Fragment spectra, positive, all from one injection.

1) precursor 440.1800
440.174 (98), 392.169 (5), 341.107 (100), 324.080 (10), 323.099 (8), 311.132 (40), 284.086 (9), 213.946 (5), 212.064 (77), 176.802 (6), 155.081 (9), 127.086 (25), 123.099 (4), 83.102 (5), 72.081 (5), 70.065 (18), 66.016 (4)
Low-mass fragments fit 155.081 C7H11N2O2+, 127.086 C6H11N2O+, 70.065 C4H8N+. Often a marker: 70.065 (proline immonium); isomers are possible. Retention time: 0.4 min.

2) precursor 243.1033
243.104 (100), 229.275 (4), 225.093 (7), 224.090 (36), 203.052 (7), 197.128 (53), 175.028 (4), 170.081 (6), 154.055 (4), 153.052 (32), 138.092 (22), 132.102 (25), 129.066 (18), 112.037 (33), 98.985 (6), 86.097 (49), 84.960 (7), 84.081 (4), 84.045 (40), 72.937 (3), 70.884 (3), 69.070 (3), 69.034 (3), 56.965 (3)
Tentative composition C9H17NNaO5+. The selected precursor is its M+1 isotope peak. Confidence 0.72. Retention time: 0.6 min.

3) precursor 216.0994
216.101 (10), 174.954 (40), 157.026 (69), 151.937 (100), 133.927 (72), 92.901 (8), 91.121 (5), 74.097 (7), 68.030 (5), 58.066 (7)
The ion is C11H15NNaO2+. This ion alone may not settle the call. Retention time: 2.4 min.

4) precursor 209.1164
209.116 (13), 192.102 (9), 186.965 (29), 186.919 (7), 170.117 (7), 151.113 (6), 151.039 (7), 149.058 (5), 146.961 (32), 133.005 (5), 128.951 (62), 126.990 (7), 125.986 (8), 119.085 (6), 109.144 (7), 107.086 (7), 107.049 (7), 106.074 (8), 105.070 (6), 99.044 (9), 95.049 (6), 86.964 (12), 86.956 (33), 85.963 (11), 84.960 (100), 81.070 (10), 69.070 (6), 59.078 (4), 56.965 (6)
Low-mass fragments fit 119.085 C9H11+, 107.086 C8H11+, 107.049 C7H7O+, 105.070 C8H9+, 99.044 C5H7O2+, 81.070 C6H9+, 69.070 C5H9+. Retention time: 2.8 min.

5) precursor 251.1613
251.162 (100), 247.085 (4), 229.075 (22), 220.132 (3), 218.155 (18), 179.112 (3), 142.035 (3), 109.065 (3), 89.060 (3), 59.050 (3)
Low-mass fragments fit 89.060 C4H9O2+. Often a marker: 89.060 (polyethylene glycol unit); isomers are possible. Retention time: 3.5 min.

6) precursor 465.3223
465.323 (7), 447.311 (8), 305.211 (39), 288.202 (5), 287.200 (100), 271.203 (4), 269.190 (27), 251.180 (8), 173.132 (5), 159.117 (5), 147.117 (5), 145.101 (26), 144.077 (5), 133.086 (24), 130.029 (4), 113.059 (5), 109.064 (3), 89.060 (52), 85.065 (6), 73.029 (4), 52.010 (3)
Tentative composition C27H45O6+. A better scan would help confirm this. Confidence 0.63. Retention time: 4.1 min.
Peak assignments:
- 465.323: C27H45O6+ precursor
- 447.311: C27H43O5+ loss of H2O
- 305.211: C19H29O3+
- 287.200: C19H27O2+
- 251.180: C19H23+
- 173.132: C13H17+
- 159.117: C12H15+
- 147.117: C11H15+
- 145.101: C11H13+
- 113.059: C6H9O2+
- 85.065: C5H9O+

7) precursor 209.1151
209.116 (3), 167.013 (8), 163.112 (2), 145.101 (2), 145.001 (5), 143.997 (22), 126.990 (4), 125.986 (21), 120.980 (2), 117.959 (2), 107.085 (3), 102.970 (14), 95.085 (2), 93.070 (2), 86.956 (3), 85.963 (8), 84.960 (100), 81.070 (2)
Tentative composition C10H18NaO3+. This spectrum alone may not be enough to confirm it. Some main peaks are unassigned, so the spectrum may be mixed. Retention time: 4.2 min.

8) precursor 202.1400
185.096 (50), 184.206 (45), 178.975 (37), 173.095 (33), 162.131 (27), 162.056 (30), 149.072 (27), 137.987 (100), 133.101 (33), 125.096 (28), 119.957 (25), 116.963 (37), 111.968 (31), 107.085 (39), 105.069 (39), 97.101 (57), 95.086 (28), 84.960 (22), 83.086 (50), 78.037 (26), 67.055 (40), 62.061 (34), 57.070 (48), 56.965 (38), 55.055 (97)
Low-mass fragments fit 62.061 C2H8NO+. Retention time: 4.3 min.

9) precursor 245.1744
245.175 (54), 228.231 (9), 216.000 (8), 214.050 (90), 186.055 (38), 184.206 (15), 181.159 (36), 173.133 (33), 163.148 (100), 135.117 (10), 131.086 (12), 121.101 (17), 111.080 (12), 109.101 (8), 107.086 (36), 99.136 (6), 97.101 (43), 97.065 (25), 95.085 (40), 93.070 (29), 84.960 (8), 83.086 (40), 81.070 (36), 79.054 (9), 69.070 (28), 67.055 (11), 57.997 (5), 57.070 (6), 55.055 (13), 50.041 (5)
Tentatively Brassylic acid, O=C(O)CCCCCCCCCCCC(=O)O or a related isomer (C13H24O4, [M+H]+). Likely class: Fatty Acyls. Confidence 0.59. Retention time: 4.9 min.
Candidates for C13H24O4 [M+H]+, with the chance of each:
- Brassylic acid, O=C(O)CCCCCCCCCCCC(=O)O, p=0.59
- not listed, p=0.41
Peak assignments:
- 245.175: C13H25O4+ precursor
- 181.159: C12H21O+ loss of CH2O2 + H2O
- 173.133: C13H17+ loss of H8O4
- 163.148: C12H19+ loss of CH6O4
- 135.117: C10H15+
- 131.086: C10H11+
- 121.101: C9H13+
- 111.080: C7H11O+
- 109.101: C8H13+
- 107.086: C8H11+
- 97.101: C7H13+
- 97.065: C6H9O+
- 95.085: C7H11+
- 93.070: C7H9+
- 83.086: C6H11+
- 81.070: C6H9+
- 79.054: C6H7+
- 69.070: C5H9+
- 67.055: C5H7+
- 57.070: C4H9+
- 55.055: C4H7+

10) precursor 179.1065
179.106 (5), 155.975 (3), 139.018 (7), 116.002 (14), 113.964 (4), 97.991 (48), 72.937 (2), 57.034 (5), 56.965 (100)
Tentative composition C11H15O2+. This spectrum alone may not be enough to confirm it. Some main peaks are unassigned, so the spectrum may be mixed. Retention time: 5.1 min.

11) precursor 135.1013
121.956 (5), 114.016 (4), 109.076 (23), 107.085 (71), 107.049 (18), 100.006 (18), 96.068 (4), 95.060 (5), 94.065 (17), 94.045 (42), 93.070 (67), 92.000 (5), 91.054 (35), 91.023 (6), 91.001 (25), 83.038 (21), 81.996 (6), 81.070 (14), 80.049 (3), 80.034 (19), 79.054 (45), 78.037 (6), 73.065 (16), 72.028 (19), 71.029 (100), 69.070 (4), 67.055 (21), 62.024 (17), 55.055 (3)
Ion C6H15O3+, likely [M+H]+ of C6H14O3; structure open. Some main peaks are unassigned, so the spectrum may be mixed. Retention time: 5.1 min.

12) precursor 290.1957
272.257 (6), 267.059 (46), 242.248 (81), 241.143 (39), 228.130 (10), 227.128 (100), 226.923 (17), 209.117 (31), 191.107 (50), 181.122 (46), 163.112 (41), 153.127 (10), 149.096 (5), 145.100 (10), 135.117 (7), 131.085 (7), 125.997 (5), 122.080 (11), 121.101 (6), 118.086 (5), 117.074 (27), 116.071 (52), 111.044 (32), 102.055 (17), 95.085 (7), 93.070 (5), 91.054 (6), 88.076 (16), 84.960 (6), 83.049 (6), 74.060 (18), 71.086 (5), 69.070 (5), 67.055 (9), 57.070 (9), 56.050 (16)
Tentative composition C14H28NO5+. A better scan would help confirm this. Confidence 0.80. Retention time: 5.2 min.
Peak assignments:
- 241.143: C13H21O4+ loss of CH7NO
- 227.128: C12H19O4+ loss of C2H9NO
- 209.117: C12H17O3+ loss of C2H11NO2
- 191.107: C12H15O2+ loss of C2H13NO3
- 181.122: C11H17O2+
- 163.112: C11H15O+
- 153.127: C10H17O+
- 149.096: C10H13O+
- 145.100: C11H13+
- 135.117: C10H15+
- 131.085: C10H11+
- 121.101: C9H13+
- 111.044: C6H7O2+
- 95.085: C7H11+
- 93.070: C7H9+
- 91.054: C7H7+
- 83.049: C5H7O+
- 71.086: C5H11+
- 69.070: C5H9+
- 67.055: C5H7+
- 57.070: C4H9+

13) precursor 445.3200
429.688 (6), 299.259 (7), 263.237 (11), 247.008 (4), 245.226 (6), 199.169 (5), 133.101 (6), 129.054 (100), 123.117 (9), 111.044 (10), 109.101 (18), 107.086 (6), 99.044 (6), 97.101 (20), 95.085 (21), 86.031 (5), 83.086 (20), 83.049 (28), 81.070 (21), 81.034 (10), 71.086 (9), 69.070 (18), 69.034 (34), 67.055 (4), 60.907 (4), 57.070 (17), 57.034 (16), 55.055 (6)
Low-mass fragments fit 133.101 C10H13+, 129.054 C6H9O3+, 123.117 C9H15+, 111.044 C6H7O2+, 109.101 C8H13+, 107.086 C8H11+, 99.044 C5H7O2+, 97.101 C7H13+, 95.085 C7H11+, 83.086 C6H11+, 83.049 C5H7O+, 81.070 C6H9+, 81.034 C5H5O+, 71.086 C5H11+, 69.070 C5H9+, 69.034 C4H5O+, 57.070 C4H9+, 55.055 C4H7+. Retention time: 5.3 min.

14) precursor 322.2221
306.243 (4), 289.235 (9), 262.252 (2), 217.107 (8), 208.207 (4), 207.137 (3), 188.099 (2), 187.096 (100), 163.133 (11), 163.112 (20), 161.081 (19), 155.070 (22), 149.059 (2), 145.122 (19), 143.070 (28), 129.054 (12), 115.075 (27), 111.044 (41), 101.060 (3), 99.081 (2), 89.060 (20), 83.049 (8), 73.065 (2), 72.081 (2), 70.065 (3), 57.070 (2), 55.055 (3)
The ion is C15H32NO6+. Confidence 1.00. Retention time: 5.3 min.
Peak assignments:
- 163.133: C8H19O3+
- 163.112: C11H15O+
- 161.081: C7H13O4+
- 155.070: C8H11O3+
- 145.122: C8H17O2+
- 143.070: C7H11O3+
- 129.054: C6H9O3+
- 115.075: C6H11O2+
- 111.044: C6H7O2+
- 89.060: C4H9O2+
- 83.049: C5H7O+

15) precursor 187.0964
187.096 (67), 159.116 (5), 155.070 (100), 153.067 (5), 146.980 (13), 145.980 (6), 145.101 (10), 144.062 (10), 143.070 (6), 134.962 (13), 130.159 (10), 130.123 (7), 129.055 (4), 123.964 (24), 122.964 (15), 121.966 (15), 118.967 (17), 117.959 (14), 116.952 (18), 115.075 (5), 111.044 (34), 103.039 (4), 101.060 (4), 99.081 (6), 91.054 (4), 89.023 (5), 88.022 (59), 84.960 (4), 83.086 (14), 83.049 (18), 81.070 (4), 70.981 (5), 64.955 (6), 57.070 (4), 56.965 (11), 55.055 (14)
Tentative composition C9H15O4+. Retention time: 5.3 min.

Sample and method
Source: Mus musculus
Mass spectrometer: Q Exactive
Extract: methanol-water (4:1)
Strain: C57BL/6N
Material: serum
Treatment: sleep deprivation
Method: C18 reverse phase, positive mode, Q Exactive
Study: ONR Primary - plasma
